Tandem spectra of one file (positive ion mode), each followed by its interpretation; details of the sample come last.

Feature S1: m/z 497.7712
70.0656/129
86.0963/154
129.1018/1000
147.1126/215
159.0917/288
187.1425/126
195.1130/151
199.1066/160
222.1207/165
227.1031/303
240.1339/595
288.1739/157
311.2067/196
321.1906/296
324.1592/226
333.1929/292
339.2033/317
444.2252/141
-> Low-mass fragments fit 159.0917 C10H11N2+, 147.1126 C6H15N2O2+, 86.0963 C5H12N+, 70.0656 C4H8N+. No formula scored well. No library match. Elutes at 3.5 min.

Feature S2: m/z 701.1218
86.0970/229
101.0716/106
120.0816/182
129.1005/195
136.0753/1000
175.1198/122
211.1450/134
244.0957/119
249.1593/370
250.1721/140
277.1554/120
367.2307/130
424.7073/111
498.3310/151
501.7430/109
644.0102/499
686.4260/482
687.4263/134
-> Low-mass fragments fit 101.0716 C4H9N2O+, 86.0970 C5H12N+. No formula scored well. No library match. Elutes at 4.3 min.

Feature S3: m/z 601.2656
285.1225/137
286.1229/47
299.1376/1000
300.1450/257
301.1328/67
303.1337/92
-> The ion is C33H37N4O7+. Elutes at 5.6 min.

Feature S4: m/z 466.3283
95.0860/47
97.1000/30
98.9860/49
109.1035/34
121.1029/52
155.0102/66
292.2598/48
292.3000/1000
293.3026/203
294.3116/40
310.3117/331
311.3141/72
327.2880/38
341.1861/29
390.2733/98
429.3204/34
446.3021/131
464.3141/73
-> Tentative formulas, best first: C23H49NO6P+ 0.20. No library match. Elutes at 7.3 min.

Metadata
Organism: Homo sapiens
MS platform: maXis
Extract: ethanol-water (9:1)
Method: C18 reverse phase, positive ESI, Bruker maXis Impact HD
Material: blood plasma
Clinical group: depression
Project: U19 - HNRC Plasma HIV and Depression - Updated Project - ReDU
